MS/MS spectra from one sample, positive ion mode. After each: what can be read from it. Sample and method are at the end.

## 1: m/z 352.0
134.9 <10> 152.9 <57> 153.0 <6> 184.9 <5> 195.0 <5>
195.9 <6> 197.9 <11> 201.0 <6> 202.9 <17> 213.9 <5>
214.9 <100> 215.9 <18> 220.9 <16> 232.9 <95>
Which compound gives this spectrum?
Likely inorganic or metal-containing ion. Confidence 0.80. It comes off at 3.8 min.

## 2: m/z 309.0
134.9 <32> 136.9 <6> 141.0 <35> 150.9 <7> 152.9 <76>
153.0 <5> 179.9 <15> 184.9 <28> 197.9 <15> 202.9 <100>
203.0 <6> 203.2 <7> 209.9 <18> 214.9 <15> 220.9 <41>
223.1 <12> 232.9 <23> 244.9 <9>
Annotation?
Likely inorganic or metal-containing ion. Confidence 0.65. It comes off at 3.8 min.

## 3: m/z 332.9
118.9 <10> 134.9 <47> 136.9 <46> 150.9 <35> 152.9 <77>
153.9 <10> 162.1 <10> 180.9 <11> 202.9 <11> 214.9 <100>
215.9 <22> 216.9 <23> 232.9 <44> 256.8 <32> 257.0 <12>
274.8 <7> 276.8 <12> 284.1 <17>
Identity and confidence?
Likely inorganic or metal-containing ion. Confidence 0.65. It comes off at 3.8 min.

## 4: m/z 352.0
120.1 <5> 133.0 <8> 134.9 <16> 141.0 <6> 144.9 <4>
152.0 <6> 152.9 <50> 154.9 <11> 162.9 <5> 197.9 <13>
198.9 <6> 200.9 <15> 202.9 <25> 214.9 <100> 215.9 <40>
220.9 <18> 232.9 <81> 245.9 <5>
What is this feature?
Likely inorganic or metal-containing ion. Confidence 0.80. It comes off at 3.8 min.

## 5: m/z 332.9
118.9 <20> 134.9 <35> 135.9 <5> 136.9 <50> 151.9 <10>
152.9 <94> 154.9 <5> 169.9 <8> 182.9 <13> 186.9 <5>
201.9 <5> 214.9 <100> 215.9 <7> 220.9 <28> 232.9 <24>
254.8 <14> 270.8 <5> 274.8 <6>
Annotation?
Likely inorganic or metal-containing ion. Confidence 0.65. It comes off at 3.8 min.

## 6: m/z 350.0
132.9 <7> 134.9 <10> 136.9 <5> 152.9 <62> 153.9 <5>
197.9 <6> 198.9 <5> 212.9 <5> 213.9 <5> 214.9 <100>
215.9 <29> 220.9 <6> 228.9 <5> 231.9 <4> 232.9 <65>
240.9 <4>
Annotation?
Likely inorganic or metal-containing ion. Confidence 0.80. It comes off at 3.8 min.

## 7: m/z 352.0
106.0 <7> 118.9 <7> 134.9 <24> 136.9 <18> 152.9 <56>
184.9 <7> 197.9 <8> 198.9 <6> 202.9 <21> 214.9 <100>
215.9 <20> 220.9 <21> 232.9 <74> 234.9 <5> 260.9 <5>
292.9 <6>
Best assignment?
Likely inorganic or metal-containing ion. Confidence 0.80. It comes off at 3.9 min.

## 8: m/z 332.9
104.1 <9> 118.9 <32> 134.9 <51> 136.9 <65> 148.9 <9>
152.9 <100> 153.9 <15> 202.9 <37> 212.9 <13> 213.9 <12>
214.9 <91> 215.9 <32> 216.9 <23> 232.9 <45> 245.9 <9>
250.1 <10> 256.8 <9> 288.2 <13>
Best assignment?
Likely inorganic or metal-containing ion. Confidence 0.65. It comes off at 3.9 min.

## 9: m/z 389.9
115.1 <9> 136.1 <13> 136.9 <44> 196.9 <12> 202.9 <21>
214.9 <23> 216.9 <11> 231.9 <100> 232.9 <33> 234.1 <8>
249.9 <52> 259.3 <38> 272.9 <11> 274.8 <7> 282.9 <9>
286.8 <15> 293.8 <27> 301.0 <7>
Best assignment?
Likely inorganic or metal-containing ion. Confidence 0.65. It comes off at 3.9 min.

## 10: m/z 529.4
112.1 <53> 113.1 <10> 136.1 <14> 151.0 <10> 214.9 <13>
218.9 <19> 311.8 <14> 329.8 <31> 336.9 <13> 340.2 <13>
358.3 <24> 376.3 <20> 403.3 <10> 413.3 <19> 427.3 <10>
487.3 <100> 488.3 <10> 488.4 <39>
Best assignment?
Best ion formula, uncertain: C32H53N2O4+. It comes off at 3.9 min.

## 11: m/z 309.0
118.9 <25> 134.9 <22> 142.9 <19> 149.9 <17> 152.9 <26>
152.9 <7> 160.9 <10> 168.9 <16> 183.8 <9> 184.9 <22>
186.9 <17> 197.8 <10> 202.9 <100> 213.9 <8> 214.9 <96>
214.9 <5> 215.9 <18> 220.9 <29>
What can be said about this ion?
Likely inorganic or metal-containing ion. Confidence 0.65. It comes off at 3.9 min.

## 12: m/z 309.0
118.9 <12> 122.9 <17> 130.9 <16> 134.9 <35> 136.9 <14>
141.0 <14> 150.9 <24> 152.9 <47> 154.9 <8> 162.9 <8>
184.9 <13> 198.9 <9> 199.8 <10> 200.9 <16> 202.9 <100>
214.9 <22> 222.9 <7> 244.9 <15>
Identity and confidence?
Likely inorganic or metal-containing ion. Confidence 0.65. It comes off at 4.0 min.

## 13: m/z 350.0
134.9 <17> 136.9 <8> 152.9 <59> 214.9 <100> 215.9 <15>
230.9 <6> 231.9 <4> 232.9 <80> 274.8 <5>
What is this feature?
Likely inorganic or metal-containing ion. Confidence 0.80. It comes off at 4.0 min.

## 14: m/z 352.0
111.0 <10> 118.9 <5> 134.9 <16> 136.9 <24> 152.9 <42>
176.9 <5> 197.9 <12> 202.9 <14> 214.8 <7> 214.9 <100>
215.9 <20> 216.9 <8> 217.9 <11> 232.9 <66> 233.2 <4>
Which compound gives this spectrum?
Likely inorganic or metal-containing ion. Confidence 0.80. It comes off at 4.0 min.

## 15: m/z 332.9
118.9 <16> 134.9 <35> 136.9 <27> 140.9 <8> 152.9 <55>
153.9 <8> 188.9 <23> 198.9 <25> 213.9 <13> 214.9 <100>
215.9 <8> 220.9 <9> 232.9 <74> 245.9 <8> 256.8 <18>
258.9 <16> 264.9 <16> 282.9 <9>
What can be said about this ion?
Likely inorganic or metal-containing ion. Confidence 0.65. It comes off at 4.0 min.

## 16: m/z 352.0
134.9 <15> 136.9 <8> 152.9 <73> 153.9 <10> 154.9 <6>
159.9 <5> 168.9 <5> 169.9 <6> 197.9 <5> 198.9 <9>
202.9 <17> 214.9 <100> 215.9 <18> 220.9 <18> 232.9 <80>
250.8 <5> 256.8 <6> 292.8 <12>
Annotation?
Likely inorganic or metal-containing ion. Confidence 0.80. It comes off at 4.1 min.

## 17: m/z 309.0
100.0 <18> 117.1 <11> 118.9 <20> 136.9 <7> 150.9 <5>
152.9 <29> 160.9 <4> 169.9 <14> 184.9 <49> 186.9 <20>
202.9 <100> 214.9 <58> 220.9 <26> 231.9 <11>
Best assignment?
Likely inorganic or metal-containing ion. Confidence 0.65. It comes off at 4.1 min.

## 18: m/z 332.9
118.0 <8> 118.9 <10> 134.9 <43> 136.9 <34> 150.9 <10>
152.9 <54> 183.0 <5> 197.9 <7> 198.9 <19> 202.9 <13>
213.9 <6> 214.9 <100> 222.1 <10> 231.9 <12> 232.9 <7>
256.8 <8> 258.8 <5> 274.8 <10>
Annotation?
Likely inorganic or metal-containing ion. Confidence 0.65. It comes off at 4.1 min.

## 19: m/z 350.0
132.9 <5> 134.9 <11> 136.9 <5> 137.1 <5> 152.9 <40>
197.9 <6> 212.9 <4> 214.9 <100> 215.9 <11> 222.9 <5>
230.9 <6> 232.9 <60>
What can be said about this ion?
Likely inorganic or metal-containing ion. Confidence 0.80. It comes off at 4.1 min.

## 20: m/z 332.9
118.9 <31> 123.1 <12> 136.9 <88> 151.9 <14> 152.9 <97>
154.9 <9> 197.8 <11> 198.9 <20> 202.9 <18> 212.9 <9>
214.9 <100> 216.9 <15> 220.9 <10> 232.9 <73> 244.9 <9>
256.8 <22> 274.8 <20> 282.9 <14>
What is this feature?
Likely inorganic or metal-containing ion. A better scan would help confirm this. Confidence 0.71. It comes off at 4.1 min.

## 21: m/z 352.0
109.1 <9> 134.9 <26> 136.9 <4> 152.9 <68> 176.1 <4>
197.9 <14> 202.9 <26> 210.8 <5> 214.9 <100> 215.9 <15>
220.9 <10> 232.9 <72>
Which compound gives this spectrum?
Likely inorganic or metal-containing ion. Confidence 0.80. It comes off at 4.2 min.

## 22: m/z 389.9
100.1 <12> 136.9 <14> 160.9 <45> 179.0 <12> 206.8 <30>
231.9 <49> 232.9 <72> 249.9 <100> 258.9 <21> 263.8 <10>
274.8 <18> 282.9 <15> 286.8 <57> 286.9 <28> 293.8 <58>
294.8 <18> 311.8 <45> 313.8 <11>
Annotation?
Likely inorganic or metal-containing ion. Confidence 0.65. It comes off at 4.2 min.

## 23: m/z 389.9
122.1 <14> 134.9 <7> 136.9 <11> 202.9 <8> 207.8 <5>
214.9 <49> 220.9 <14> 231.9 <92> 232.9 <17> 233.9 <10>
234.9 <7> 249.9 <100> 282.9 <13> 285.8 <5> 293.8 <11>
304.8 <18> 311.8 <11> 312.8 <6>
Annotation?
Likely inorganic or metal-containing ion. Confidence 0.65. It comes off at 4.2 min.

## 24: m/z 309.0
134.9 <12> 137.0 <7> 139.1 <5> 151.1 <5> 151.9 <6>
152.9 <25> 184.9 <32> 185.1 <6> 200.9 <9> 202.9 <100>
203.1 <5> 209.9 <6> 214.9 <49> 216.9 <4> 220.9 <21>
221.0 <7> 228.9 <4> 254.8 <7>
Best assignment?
Likely inorganic or metal-containing ion. Confidence 0.65. It comes off at 4.3 min.

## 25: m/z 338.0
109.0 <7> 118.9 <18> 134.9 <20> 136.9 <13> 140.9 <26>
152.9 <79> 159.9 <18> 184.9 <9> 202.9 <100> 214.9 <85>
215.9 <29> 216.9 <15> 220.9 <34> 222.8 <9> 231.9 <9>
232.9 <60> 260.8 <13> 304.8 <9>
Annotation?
Likely inorganic or metal-containing ion. Confidence 0.65. It comes off at 4.3 min.

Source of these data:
Acquired on: 6530 QTOF
This injection: run type: blank
Dataset: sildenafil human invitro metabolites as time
Keywords: sildenafil, metabolism
